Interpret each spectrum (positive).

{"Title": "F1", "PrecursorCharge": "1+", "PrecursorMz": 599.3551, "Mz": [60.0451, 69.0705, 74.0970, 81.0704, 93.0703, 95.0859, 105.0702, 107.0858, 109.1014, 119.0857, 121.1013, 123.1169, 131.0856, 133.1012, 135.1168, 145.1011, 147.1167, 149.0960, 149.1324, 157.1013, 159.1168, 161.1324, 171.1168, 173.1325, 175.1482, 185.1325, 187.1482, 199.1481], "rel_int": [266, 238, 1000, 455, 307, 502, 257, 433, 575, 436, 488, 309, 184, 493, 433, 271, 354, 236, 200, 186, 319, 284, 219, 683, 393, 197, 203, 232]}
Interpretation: Tentative composition C33H52NaO8+. This scan alone may not settle the call. Elutes at 9.7 min.
Peak assignments: 69.0705 = C5H9+ | 81.0704 = C6H9+ | 93.0703 = C7H9+ | 95.0859 = C7H11+ | 105.0702 = C8H9+ | 107.0858 = C8H11+ | 109.1014 = C8H13+ | 119.0857 = C9H11+ | 149.0960 = C10H13O+ | 175.1482 = C13H19+ | 187.1482 = C14H19+ | 199.1481 = C15H19+

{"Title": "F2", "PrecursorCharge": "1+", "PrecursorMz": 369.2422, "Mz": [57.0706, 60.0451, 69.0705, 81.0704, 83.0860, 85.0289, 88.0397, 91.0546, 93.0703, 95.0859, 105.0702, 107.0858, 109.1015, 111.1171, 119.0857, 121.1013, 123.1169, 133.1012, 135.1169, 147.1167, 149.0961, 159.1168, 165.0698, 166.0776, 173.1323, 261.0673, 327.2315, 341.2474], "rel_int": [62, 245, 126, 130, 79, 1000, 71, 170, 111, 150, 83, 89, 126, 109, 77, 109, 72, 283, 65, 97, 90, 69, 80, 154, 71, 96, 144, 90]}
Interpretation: Tentative composition C24H33O3+. Elutes at 9.7 min.
Peak assignments: 57.0706 = C4H9+ | 69.0705 = C5H9+ | 81.0704 = C6H9+ | 83.0860 = C6H11+ | 85.0289 = C4H5O2+ | 91.0546 = C7H7+ | 93.0703 = C7H9+ | 95.0859 = C7H11+ | 105.0702 = C8H9+ | 107.0858 = C8H11+ | 109.1015 = C8H13+ | 111.1171 = C8H15+ | 119.0857 = C9H11+ | 149.0961 = C10H13O+ | 165.0698 = C13H9+ | 166.0776 = C13H10+• | 327.2315 = C22H31O2+ | 341.2474 = C23H33O2+

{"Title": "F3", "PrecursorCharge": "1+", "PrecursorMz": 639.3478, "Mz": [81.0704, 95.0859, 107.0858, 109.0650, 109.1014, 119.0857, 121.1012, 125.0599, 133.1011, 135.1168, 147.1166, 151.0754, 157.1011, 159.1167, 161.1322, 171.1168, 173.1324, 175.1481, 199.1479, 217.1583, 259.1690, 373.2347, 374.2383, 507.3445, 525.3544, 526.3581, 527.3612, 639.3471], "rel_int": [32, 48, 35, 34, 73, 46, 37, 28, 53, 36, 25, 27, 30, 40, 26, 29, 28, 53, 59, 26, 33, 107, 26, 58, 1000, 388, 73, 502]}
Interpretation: Low-mass fragments fit 109.1014 C8H13+. Elutes at 9.7 min.

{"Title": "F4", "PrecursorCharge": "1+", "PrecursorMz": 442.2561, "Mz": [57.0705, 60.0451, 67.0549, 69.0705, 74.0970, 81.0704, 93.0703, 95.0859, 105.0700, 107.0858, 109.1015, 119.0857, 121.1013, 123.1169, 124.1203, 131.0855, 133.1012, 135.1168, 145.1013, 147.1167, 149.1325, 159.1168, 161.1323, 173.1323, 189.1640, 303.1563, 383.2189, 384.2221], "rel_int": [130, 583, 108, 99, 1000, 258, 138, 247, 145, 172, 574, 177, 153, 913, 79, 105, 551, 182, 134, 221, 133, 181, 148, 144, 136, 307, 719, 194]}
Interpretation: Tentative composition C24H37NNaO5+. Another ion of the same compound would help confirm this. Elutes at 9.7 min.
Peak assignments: 57.0705 = C4H9+ | 60.0451 = C2H6NO+ | 67.0549 = C5H7+ | 69.0705 = C5H9+ | 74.0970 = C4H12N+ | 81.0704 = C6H9+ | 93.0703 = C7H9+ | 95.0859 = C7H11+ | 105.0700 = C8H9+ | 107.0858 = C8H11+ | 109.1015 = C8H13+ | 119.0857 = C9H11+ | 189.1640 = C14H21+ | 303.1563 = C16H24NaO4+ | 383.2189 = C22H32NaO4+

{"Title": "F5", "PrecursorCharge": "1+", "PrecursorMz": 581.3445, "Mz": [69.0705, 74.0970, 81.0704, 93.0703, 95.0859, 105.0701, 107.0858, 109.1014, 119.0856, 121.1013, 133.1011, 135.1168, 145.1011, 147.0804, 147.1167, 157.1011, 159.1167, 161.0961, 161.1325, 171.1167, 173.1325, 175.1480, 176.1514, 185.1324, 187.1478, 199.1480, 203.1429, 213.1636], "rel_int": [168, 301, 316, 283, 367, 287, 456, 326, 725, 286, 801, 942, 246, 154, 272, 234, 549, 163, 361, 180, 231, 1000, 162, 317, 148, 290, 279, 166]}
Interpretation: Tentative composition C33H50NaO7+. Another ion of the same compound would help confirm this. Elutes at 9.8 min.
Peak assignments: 69.0705 = C5H9+ | 81.0704 = C6H9+ | 93.0703 = C7H9+ | 95.0859 = C7H11+ | 105.0701 = C8H9+ | 107.0858 = C8H11+ | 109.1014 = C8H13+ | 119.0856 = C9H11+ | 147.0804 = C10H11O+ | 161.0961 = C11H13O+ | 175.1480 = C13H19+ | 187.1478 = C14H19+ | 199.1480 = C15H19+ | 203.1429 = C14H19O+ | 213.1636 = C16H21+

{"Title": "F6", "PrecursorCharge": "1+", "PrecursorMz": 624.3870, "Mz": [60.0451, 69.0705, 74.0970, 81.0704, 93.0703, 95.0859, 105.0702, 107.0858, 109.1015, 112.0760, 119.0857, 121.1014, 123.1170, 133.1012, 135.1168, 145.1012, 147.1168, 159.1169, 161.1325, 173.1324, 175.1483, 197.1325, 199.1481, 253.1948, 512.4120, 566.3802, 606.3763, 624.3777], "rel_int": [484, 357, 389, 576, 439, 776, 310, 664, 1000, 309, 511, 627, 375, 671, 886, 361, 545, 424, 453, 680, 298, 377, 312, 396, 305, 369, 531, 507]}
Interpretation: Mass differences fit H2O to 606.3763. Formula candidates: C30H59NO10P+, score 0.84; C35H55NNaO7+, score 0.11. Top candidate: [M+H]+ of C30H58NO10P. If C30H59NO10P+: fragment formulas: 606.3763 C30H57NO9P+, 253.1948 C19H25+, 199.1481 C15H19+, 197.1325 C15H17+, 175.1483 C13H19+, 119.0857 C9H11+, 112.0760 C6H10NO+, 109.1015 C8H13+, 107.0858 C8H11+, 105.0702 C8H9+, 95.0859 C7H11+, 93.0703 C7H9+, 81.0704 C6H9+, 74.0970 C4H12N+, 69.0705 C5H9+, 60.0451 C2H6NO+. Elutes at 9.7 min.

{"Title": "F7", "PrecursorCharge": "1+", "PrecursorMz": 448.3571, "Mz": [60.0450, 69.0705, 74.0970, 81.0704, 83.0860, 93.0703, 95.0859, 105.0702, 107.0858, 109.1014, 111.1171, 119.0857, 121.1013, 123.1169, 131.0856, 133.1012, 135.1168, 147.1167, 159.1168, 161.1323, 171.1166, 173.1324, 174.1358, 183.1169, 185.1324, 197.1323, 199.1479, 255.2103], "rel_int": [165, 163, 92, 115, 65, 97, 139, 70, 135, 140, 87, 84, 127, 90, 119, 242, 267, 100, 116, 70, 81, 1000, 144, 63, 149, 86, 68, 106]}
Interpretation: Formula candidates: C31H46NO+, score 0.83. Top candidate: [M+H]+ of C31H45NO. If C31H46NO+: assigned ions: 255.2103 C19H27+, 199.1479 C15H19+, 197.1323 C15H17+, 183.1169 C14H15+, 119.0857 C9H11+, 111.1171 C8H15+, 109.1014 C8H13+, 107.0858 C8H11+, 105.0702 C8H9+, 95.0859 C7H11+, 93.0703 C7H9+, 83.0860 C6H11+, 81.0704 C6H9+, 74.0970 C4H12N+, 69.0705 C5H9+, 60.0450 C2H6NO+. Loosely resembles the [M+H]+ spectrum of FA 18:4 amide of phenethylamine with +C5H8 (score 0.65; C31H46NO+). Elutes at 9.7 min.

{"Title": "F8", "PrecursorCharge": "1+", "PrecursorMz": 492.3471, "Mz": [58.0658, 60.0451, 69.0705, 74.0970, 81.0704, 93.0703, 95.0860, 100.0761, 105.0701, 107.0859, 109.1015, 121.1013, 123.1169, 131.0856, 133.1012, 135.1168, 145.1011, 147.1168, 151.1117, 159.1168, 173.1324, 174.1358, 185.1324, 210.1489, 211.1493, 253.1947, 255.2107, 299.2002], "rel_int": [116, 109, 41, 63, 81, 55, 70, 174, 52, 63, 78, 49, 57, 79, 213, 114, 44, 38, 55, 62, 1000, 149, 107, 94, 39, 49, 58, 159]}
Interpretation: Tentative composition C32H46NO3+. Another ion of the same compound would help confirm this. Elutes at 9.7 min.
Peak assignments: 58.0658 = C3H8N+ | 60.0451 = C2H6NO+ | 69.0705 = C5H9+ | 74.0970 = C4H12N+ | 81.0704 = C6H9+ | 93.0703 = C7H9+ | 95.0860 = C7H11+ | 100.0761 = C5H10NO+ | 105.0701 = C8H9+ | 107.0859 = C8H11+ | 109.1015 = C8H13+ | 151.1117 = C10H15O+ | 210.1489 = C12H20NO2+ | 253.1947 = C19H25+ | 255.2107 = C19H27+ | 299.2002 = C20H27O2+

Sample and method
Source given for the study: environmental samples
Acquired on: Q Exactive HF
Preparation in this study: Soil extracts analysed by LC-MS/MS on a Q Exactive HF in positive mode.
Method: positive mode LC-MS/MS, Q Exactive HF
Material: forest soil
Setting: forest
Project: Tuebingen Forest Soil Meta-Metabolome
MassIVE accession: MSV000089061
